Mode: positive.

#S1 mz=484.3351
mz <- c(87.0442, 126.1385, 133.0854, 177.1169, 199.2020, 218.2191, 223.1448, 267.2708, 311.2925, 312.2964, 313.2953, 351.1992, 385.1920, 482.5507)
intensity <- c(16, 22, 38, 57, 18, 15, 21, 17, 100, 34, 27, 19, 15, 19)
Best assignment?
Low-mass fragments fit 87.0442 C4H7O2+. Formula: undetermined. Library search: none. RT 476 s.

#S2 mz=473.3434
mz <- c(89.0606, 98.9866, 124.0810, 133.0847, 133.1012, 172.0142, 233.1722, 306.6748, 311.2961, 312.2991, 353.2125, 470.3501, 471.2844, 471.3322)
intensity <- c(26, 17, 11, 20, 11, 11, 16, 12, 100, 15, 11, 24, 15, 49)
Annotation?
Low-mass fragments fit 89.0606 C4H9O2+. Formula: undetermined. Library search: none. RT 476 s.

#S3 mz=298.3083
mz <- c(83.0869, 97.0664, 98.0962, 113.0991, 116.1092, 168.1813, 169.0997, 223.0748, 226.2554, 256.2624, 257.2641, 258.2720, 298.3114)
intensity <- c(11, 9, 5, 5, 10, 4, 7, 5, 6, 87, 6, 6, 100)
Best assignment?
Neutral losses: C3H6 to 256.2624. Low-mass fragments fit 83.0869 C6H11+. Formula: undetermined. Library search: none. RT 476 s.

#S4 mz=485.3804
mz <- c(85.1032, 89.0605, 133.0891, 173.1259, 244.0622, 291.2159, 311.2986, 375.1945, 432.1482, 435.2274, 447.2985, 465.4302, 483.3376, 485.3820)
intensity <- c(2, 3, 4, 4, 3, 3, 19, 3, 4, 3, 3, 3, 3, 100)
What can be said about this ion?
Ion formula probably C26H54NaO6+. This ion alone may not settle the call. RT 477 s.

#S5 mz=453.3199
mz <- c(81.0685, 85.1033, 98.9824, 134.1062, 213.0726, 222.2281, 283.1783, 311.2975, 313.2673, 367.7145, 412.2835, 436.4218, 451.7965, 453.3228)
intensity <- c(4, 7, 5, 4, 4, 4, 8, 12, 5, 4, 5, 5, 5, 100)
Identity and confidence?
Ion formula probably C26H45O6+. A better scan would help confirm this. RT 481 s.

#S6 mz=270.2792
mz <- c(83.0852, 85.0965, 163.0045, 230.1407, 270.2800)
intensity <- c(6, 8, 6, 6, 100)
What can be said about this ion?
Ion formula probably C17H36NO+. RT 483 s.

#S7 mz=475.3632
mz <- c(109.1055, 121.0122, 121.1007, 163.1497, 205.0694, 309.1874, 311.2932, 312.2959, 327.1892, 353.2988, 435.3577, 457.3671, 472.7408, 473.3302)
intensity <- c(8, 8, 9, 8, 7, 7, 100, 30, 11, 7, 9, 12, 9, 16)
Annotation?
Ion formula probably C26H51O7+. A better scan would help confirm this. RT 484 s.

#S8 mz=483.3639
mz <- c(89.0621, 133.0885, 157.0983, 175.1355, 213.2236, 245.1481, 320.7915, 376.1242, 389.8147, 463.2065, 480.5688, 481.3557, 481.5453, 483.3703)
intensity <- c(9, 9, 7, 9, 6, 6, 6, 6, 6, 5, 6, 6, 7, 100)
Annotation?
Ion formula probably C26H52NaO6+. This ion alone may not settle the call. RT 488 s.

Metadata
Species: Homo sapiens
MS platform: maXis impact HD
Study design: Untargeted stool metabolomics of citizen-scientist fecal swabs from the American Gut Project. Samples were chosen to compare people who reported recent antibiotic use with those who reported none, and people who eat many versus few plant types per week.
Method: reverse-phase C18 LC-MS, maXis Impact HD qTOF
Material: stool (fecal swab)
Extract: 90% ethanol-water
Title: American Gut Phase 1 - Metabolomics
Keywords: human, stool, fecal, metabolome
